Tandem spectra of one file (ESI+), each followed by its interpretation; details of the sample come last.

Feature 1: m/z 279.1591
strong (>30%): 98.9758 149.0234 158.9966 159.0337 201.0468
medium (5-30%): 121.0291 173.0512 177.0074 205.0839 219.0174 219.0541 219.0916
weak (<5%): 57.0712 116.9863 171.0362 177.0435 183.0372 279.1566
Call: Probably not a sample metabolite as such: calcium adduct ion, CaC10H27N2O4+. tR 254 s.

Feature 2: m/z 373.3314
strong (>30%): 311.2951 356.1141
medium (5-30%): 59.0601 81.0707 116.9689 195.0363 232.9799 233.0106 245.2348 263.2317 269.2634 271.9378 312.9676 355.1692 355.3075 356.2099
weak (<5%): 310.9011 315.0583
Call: Ion C22H45O4+, likely [M+H]+ of C22H44O4; structure open. tR 255 s.

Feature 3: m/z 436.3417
strong (>30%): 149.0228 [C8H5O3+] 391.2854 [C24H39O4+] 419.3199 436.3419 [C26H46NO4+ (precursor)]
medium (5-30%): 113.0586 167.0323 195.0342 249.2051 [C13H29O4+] 277.2045 278.2085 279.1584 [C16H23O4+] 293.1727 294.2103 315.9895 401.2877 418.3769 419.2405 419.3951
Call: Best ion formula, uncertain: C26H46NO4+. Class: Benzene and substituted derivatives. This scan alone may not settle the call. tR 256 s.

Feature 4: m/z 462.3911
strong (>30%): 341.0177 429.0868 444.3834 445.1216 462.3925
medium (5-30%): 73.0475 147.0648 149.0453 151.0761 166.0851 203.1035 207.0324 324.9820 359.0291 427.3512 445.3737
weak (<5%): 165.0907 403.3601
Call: Composition C29H52NO3+; not identified further. This scan alone may not settle the call. Some main peaks are unassigned, so the spectrum may be mixed. tR 257 s.

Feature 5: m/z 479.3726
strong (>30%): 419.3521 [C27H47O3+] 479.3741 [C29H51O5+ (precursor)]
medium (5-30%): 153.0548 [C8H9O3+] 165.0928 265.1795 [C16H25O3+] 279.1975 307.2220 321.2337 461.3610 [C29H49O4+]
weak (<5%): 85.1010 [C6H13+] 151.0729 237.1483 [C14H21O3+] 247.1744 251.1612 293.2161 356.0757 372.1010 391.3212 [C25H43O3+]
Call: Ion C29H51O5+, likely [M+H]+ of C29H50O5; structure open. This scan alone may not settle the call. tR 258 s.

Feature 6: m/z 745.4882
strong (>30%): 219.1738 [C15H23O+] 745.4877 [C44H65N4O6+ (precursor)]
medium (5-30%): 728.4583
weak (<5%): 163.1117 [C11H15O+] 672.3984
Call: [M+NH4]+ of C44H61N3O6; best candidate, uncertain: CC(C)(C)c1cc(Cn2c(=O)n(Cc3cc(C(C)(C)C)c(O)c(C(C)(C)C)c3)c(=O)n(Cc3cc(C(C)(C)C)c(O)c(C(C)(C)C)c3)c2=O)ccc1O. tR 263 s.
Ranked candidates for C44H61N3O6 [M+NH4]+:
CC(C)(C)c1cc(Cn2c(=O)n(Cc3cc(C(C)(C)C)c(O)c(C(C)(C)C)c3)c(=O)n(Cc3cc(C(C)(C)C)c(O)c(C(C)(C)C)c3)c2=O)ccc1O 67%
none of these 33%

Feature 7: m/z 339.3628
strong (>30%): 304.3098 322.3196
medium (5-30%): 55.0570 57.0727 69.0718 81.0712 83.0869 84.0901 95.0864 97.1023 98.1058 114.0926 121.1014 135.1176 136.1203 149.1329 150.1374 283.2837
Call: Low-mass fragments fit 135.1176 C10H15+, 121.1014 C9H13+, 95.0864 C7H11+. No confident formula. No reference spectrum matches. tR 278 s.

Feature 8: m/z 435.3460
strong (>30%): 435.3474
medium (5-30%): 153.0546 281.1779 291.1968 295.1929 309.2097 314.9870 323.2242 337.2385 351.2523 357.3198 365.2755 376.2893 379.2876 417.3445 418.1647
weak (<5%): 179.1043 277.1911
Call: Best ion formula, uncertain: C27H47O4+. This scan alone may not settle the call. tR 279 s.

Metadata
Source: Homo sapiens
Sample: method: positive mode QTOF; material: fasted plasma; clinical group: healthy control
Study: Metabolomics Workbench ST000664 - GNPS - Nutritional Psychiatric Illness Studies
Keywords: Metabolomics Workbench, ST000664, MS analysis
MassIVE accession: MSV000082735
